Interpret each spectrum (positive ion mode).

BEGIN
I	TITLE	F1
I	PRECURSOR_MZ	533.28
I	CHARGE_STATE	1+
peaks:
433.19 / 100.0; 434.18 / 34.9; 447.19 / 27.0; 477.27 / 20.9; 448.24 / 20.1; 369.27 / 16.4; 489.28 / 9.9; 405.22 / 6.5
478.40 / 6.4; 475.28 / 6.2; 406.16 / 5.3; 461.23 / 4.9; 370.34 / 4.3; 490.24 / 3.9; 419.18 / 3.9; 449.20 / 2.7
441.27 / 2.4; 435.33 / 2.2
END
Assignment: Ion formula probably C35H37N2O3+. This spectrum alone may not be enough to confirm it. Retention time: 51.2 min. CE 35.
Possible structures for C35H36N2O3 [M+H]+ (probability): 2-Anilino-3-methyl-6-(dibutylamino)fluoran, CCCCN(CCCC)c1ccc2c(c1)Oc1cc(C)c(Nc3ccccc3)cc1C21OC(=O)c2ccccc21 (0.44); something else (0.56)

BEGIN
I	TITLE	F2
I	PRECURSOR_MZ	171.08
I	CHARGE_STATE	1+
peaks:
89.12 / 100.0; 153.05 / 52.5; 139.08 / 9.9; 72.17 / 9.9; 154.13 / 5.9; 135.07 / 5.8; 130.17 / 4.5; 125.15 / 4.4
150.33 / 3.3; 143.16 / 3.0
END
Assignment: Ion formula probably C7H11N2O3+. This spectrum alone may not be enough to confirm it. Retention time: 10.9 min. CE 35.

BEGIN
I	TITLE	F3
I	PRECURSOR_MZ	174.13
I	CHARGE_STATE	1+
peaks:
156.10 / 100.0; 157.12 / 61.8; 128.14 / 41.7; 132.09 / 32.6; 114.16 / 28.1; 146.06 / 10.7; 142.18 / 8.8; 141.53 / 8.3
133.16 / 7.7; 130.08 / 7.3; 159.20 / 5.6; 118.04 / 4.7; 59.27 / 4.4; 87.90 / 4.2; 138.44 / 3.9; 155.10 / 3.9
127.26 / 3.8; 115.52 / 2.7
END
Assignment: Ion formula probably C9H20NS+. This spectrum alone may not be enough to confirm it. Retention time: 12.0 min. CE 35.

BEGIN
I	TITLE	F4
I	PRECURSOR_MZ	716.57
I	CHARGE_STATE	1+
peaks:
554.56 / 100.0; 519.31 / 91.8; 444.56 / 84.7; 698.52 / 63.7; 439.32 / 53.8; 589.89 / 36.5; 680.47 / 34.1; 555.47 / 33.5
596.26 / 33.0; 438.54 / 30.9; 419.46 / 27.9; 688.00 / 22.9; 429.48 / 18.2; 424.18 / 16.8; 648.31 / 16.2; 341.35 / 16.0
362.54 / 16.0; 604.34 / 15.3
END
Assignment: Ion formula probably C40H78NO9+. This spectrum alone may not be enough to confirm it. Retention time: 45.7 min. CE 35.

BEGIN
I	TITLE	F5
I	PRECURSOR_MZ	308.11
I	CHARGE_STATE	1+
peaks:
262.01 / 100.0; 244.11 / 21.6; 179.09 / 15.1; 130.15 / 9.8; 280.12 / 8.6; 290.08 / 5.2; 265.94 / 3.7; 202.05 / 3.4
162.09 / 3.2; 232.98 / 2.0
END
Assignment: Ion formula probably C15H18NO6+. This spectrum alone may not be enough to confirm it. Retention time: 21.0 min. CE 35.

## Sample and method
Species named by the depositors: Brassica oleracea var. capitata
Instrument: LTQ-FT (Thermo Fisher Scientific)
Run details: tissue: leaf; treatment: 6t compost; cultivar: YR Seisyun
Dataset: Effect of compost for cabbage metabolites
Accession: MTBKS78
